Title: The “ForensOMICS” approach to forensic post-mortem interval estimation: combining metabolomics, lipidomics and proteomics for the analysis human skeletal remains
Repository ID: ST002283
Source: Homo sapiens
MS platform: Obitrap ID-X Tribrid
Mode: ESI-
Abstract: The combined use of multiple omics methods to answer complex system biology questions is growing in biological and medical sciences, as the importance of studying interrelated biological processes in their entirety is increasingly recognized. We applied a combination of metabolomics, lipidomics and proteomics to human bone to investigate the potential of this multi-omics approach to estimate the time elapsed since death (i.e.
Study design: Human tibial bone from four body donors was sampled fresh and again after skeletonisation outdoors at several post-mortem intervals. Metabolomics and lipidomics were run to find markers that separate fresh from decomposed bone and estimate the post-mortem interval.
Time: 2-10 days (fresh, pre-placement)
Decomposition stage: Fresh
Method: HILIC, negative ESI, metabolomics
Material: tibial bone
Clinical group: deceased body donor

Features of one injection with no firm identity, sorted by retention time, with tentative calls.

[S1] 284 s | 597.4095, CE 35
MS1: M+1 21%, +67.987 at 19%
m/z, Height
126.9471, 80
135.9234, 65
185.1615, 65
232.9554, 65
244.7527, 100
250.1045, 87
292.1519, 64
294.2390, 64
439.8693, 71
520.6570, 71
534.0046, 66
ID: Ion formula probably C35H58NaO6-. Another ion of the same compound would help confirm this. Some main peaks are unassigned, so the spectrum may be mixed.

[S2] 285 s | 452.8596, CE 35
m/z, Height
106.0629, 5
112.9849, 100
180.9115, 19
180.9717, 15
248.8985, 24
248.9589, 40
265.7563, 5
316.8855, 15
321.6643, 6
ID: Reads as inorganic or metal-containing ion. The spectrum may be mixed.

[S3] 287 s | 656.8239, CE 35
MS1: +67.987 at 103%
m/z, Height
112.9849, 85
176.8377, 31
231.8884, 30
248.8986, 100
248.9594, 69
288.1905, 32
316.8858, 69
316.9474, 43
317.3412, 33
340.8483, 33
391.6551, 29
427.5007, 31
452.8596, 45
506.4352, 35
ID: Reads as inorganic or metal-containing ion.

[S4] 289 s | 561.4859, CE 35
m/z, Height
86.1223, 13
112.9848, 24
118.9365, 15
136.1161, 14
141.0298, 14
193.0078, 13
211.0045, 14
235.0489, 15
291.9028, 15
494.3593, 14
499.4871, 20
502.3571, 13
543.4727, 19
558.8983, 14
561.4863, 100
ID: Ion formula probably C36H65O4-. Another ion of the same compound would help confirm this. Some main peaks are unassigned, so the spectrum may be mixed. The spectrum may be mixed.

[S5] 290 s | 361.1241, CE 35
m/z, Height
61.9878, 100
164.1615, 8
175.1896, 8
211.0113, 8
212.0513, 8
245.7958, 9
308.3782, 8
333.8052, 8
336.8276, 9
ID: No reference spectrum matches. Candidate ion formulas, none certain: C14H21N2O9- (score 0.11, explains 48%).

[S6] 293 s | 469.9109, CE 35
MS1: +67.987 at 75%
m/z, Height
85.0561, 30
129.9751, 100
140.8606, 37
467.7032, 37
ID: Reads as inorganic or metal-containing ion.

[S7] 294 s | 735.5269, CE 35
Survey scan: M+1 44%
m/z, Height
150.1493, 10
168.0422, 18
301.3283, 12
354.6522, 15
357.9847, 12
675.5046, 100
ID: Main product ions: 675.5046 C36H72N2O7P-, 168.0422 C4H11NO4P-. Ion formula probably C38H76N2O9P-.

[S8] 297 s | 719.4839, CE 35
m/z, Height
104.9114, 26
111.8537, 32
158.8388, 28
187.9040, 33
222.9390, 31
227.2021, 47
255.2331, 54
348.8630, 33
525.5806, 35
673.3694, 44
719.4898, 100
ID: The ion is C38H72O10P-. A better scan would help confirm this. Some main peaks are unassigned, so the spectrum may be mixed. The spectrum may be mixed.
